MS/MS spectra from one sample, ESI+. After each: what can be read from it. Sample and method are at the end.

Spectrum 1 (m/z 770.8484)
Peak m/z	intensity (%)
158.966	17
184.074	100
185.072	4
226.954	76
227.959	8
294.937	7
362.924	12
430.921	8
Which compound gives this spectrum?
Probably not a sample metabolite as such: salt cluster ion, C11H7O18F6Na10+. Estimated probability 0.90. Retention time: 10.9 min.

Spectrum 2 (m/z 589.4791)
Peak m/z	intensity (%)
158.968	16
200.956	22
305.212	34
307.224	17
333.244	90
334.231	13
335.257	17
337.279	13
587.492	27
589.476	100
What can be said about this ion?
Likely formula C35H66O5 ([M+Na]+, ion C35H66NaO5+). This scan alone may not settle the call. Estimated probability 0.86. Retention time: 9.9 min.
Peak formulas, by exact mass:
  589.476 C35H66NaO5+ (precursor)
  333.244 C19H34NaO3+
  307.224 C17H32NaO3+

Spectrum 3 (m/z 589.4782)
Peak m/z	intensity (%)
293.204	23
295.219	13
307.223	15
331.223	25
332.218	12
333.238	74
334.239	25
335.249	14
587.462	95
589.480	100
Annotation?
Candidate ion formulas, none certain: C32H65N2O7+, score 0.09. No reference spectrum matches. Retention time: 9.3 min.

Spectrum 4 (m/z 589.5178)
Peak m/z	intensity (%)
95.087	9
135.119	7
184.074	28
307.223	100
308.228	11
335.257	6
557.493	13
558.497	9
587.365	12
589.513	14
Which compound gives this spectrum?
Ion formula probably C38H69O4+. This ion alone may not settle the call. Much of the strong signal is not assigned to this ion. Retention time: 7.0 min.

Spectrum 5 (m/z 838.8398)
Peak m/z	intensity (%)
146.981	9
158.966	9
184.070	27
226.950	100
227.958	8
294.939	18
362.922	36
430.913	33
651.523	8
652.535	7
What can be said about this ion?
Probably not a sample metabolite as such: salt cluster ion, C12H8O20F6Na11+. Estimated probability 0.89. Retention time: 11.0 min.

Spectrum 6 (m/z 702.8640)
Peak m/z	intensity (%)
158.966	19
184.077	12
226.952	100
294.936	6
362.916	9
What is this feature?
Probably not a sample metabolite as such: salt cluster ion, C7H14O21P2Na9+. This scan alone may not settle the call. Estimated probability 0.69. Retention time: 11.0 min.

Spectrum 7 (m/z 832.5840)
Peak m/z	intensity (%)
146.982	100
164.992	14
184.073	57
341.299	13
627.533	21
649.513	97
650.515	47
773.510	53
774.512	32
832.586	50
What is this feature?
Ion formula probably C46H84NNaO8P+. Likely class: Glycerophospholipids. Estimated probability 0.61. Retention time: 9.7 min.
Peak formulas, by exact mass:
  832.586 C46H84NNaO8P+ (precursor)
  774.512 C42H74NNaO8P+ (loss of C4H10)
  773.510 C43H75NaO8P+ (loss of C3H9N)
  164.992 C2H7NaO5P+
  146.982 C2H5NaO4P+

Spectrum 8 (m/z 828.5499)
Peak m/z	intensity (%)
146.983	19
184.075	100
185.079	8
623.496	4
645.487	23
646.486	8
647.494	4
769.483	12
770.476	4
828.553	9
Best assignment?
Ion formula probably C46H80NNaO8P+. Likely class: Glycerophospholipids. Estimated probability 0.89. Retention time: 7.4 min.
Peak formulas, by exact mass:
  828.553 C46H80NNaO8P+ (precursor)
  770.476 C42H70NNaO8P+ (loss of C4H10)
  769.483 C43H71NaO8P+ (loss of C3H9N)

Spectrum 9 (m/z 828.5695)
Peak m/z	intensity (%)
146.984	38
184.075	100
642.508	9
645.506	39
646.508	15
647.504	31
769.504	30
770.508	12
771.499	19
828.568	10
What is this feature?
Ion formula probably C43H84NNaO10P+. Estimated probability 0.76. Retention time: 8.4 min.
Peak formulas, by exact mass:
  828.568 C43H84NNaO10P+ (precursor)
  769.504 C40H75NaO10P+ (loss of C3H9N)

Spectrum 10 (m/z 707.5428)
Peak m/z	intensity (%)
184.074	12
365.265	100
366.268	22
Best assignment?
Ion formula probably C40H76NaO8+. Estimated probability 0.64. Retention time: 7.1 min.
Peak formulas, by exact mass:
  365.265 C20H38NaO4+

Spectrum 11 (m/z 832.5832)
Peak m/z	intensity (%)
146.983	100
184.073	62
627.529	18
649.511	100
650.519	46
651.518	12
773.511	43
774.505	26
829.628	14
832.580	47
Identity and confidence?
Ion formula probably C46H84NNaO8P+. Likely class: Glycerophospholipids. Estimated probability 0.61. Retention time: 9.7 min.
Peak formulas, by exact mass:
  832.580 C46H84NNaO8P+ (precursor)
  774.505 C42H74NNaO8P+ (loss of C4H10)
  773.511 C43H75NaO8P+ (loss of C3H9N)

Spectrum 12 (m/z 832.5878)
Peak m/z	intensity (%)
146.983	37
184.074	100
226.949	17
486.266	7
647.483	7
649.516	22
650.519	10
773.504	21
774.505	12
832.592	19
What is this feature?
Ion formula probably C46H84NNaO8P+. Likely class: Glycerophospholipids. Estimated probability 0.61. Retention time: 9.5 min.
Peak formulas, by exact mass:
  832.592 C46H84NNaO8P+ (precursor)
  774.505 C42H74NNaO8P+ (loss of C4H10)
  773.504 C43H75NaO8P+ (loss of C3H9N)

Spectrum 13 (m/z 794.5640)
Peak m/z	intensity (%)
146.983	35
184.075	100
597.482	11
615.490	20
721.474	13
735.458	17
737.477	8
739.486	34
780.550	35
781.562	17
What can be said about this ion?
Likely formula C45H80NO8P ([M+H]+, ion C45H81NO8P+). Likely class: Glycerophospholipids. Estimated probability 0.76. Retention time: 8.2 min.
Peak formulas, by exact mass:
  780.550 C44H79NO8P+ (loss of CH2)
  146.983 C4H4O4P+

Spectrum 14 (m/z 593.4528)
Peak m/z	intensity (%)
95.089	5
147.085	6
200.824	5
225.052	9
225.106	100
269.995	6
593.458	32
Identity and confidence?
Likely formula C37H62O4 ([M+Na]+, ion C37H62NaO4+). Much of the strong signal is not assigned to this ion. Retention time: 10.9 min.

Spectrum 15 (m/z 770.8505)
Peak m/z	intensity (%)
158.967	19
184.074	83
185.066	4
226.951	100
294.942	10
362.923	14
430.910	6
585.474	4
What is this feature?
Probably not a sample metabolite as such: salt cluster ion, C11H7O18F6Na10+. Estimated probability 0.90. Retention time: 11.1 min.

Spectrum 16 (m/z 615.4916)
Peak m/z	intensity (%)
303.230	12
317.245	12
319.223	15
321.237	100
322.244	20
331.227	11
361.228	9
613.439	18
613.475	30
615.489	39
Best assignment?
Ion formula probably C37H68NaO5+. This scan alone may not settle the call. Retention time: 9.3 min.

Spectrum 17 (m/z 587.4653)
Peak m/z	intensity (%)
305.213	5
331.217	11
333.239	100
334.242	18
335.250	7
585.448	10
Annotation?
Ion formula probably C35H64NaO5+. Retention time: 9.7 min.
Peak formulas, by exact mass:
  333.239 C19H34NaO3+

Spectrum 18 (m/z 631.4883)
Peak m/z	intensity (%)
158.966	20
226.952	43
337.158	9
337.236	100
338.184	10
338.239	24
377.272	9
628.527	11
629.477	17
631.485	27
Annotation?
Ion formula probably C39H67O6+. This scan alone may not settle the call. Retention time: 9.8 min.

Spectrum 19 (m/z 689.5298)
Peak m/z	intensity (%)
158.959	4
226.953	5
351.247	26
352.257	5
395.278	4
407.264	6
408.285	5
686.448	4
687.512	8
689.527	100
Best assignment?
Ion formula probably C40H74NaO7+. This scan alone may not settle the call. Retention time: 9.3 min.

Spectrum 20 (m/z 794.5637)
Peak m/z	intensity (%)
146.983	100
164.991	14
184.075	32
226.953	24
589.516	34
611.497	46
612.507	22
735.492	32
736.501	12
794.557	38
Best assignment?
Ion formula probably C45H81NO8P+. Estimated probability 0.78. Retention time: 10.5 min.
Peak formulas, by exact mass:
  736.501 C41H71NO8P+ (loss of C4H10)
  735.492 C42H72O8P+ (loss of C3H9N)

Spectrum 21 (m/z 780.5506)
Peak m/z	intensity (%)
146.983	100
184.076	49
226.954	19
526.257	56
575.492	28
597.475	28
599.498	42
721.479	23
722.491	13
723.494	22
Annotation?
Likely the lipid PC O-34:3;O (C42H80NO8P, [M+Na]+). Estimated probability 0.76. Retention time: 11.1 min.
Peak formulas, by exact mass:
  723.494 C39H73NaO8P+ (loss of C3H7N)
  721.479 C39H71NaO8P+ (loss of C3H9N)
  526.257 C24H42NNaO8P+

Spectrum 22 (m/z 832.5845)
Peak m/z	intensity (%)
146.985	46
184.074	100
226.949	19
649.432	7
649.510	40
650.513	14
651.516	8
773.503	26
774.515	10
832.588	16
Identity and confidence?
Ion formula probably C46H84NNaO8P+. Likely class: Glycerophospholipids. Estimated probability 0.61. Retention time: 9.6 min.
Peak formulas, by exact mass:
  832.588 C46H84NNaO8P+ (precursor)
  774.515 C42H74NNaO8P+ (loss of C4H10)
  649.432 C37H62O7P+ (loss of C9H22NNaO)
  146.985 C4H4O4P+

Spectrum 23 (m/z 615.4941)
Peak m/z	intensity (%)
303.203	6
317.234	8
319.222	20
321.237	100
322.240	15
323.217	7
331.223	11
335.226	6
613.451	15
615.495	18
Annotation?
Ion formula probably C37H68NaO5+. This scan alone may not settle the call. Much of the strong signal is not assigned to this ion. Retention time: 9.4 min.

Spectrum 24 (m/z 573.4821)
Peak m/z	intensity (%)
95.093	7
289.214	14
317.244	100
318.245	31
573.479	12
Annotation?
Likely formula C35H66O4 ([M+Na]+, ion C35H66NaO4+). Estimated probability 0.70. Retention time: 10.7 min.
Peak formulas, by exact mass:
  317.244 C19H34NaO2+
Possible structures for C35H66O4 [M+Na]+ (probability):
  0.06 C=CCCCCCCCC(OC(=O)CCCCCCCCCCCCCCC)C1CC(O)C(CCCCC)O1
  0.04 C=CCCCCCCCC(O)C1CC(OC(=O)CCCCCCCCCCCCCCC)C(CCCCC)O1
  0.90 other

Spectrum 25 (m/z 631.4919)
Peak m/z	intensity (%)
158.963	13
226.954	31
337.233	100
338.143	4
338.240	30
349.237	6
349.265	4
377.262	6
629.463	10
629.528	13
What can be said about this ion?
Ion formula probably C39H67O6+. This scan alone may not settle the call. Much of the strong signal is not assigned to this ion. Retention time: 9.8 min.

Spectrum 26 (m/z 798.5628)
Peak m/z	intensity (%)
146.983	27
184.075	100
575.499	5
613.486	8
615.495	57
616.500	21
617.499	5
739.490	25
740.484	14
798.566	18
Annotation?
Ion formula probably C42H82NNaO9P+. This ion alone may not settle the call. Estimated probability 0.51. Retention time: 8.2 min.
Peak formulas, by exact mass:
  798.566 C42H82NNaO9P+ (precursor)
  740.484 C38H72NNaO9P+ (loss of C4H10)
  739.490 C39H73NaO9P+ (loss of C3H9N)

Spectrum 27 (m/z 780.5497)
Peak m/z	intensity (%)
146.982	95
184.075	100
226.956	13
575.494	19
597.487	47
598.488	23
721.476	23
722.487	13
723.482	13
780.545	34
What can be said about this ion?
Ion formula probably C42H80NNaO8P+. Likely class: Glycerophospholipids. Estimated probability 0.62. Retention time: 10.1 min.
Peak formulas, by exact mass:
  780.545 C42H80NNaO8P+ (precursor)
  721.476 C39H71NaO8P+ (loss of C3H9N)
  146.982 C2H5NaO4P+

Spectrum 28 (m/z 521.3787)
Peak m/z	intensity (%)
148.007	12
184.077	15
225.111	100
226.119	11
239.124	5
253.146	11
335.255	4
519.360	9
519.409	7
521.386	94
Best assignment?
Candidate ion formulas, none certain: C26H53N2O8+, score 0.14. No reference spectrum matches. Retention time: 8.6 min.

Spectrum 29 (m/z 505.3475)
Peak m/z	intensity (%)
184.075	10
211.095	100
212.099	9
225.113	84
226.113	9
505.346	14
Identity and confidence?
Candidate ion formulas, none certain: C25H49N2O8+, score 0.16. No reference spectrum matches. Retention time: 7.8 min.

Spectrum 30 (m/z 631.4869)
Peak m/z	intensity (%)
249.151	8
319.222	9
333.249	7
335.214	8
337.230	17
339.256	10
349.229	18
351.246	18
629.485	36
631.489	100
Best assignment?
Ion formula probably C39H67O6+. This scan alone may not settle the call. Retention time: 8.9 min.

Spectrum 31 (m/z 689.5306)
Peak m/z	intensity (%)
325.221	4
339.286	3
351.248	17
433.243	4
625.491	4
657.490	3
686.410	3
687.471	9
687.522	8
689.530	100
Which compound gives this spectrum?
Ion formula probably C40H74NaO7+. This scan alone may not settle the call. Retention time: 9.2 min.

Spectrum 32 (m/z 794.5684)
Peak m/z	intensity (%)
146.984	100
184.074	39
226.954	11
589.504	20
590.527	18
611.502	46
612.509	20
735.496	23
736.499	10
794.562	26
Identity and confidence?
Likely formula C45H80NO8P ([M+H]+, ion C45H81NO8P+). Likely class: Glycerophospholipids. Estimated probability 0.77. Retention time: 10.0 min.
Peak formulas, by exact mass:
  735.496 C42H72O8P+ (loss of C3H9N)
  612.509 C36H71NO4P+ (loss of C9H10O4)
  184.074 C5H15NO4P+
  146.984 C4H4O4P+

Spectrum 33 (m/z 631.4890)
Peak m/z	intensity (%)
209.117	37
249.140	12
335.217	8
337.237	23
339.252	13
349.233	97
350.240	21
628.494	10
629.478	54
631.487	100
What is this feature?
Candidate ion formulas, none certain: C34H67N2O8+, score 0.11. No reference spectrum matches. Retention time: 9.0 min.

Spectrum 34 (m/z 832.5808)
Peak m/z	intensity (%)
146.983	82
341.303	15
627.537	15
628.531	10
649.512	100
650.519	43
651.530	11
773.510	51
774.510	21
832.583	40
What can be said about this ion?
Ion formula probably C46H84NNaO8P+. Likely class: Glycerophospholipids. This scan alone may not settle the call. Estimated probability 0.75. Retention time: 10.7 min.
Peak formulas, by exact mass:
  832.583 C46H84NNaO8P+ (precursor)
  773.510 C43H75NaO8P+ (loss of C3H9N)
  341.303 C21H41O3+

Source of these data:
Source given for the study: animalia
Acquired on: maXis
Preparation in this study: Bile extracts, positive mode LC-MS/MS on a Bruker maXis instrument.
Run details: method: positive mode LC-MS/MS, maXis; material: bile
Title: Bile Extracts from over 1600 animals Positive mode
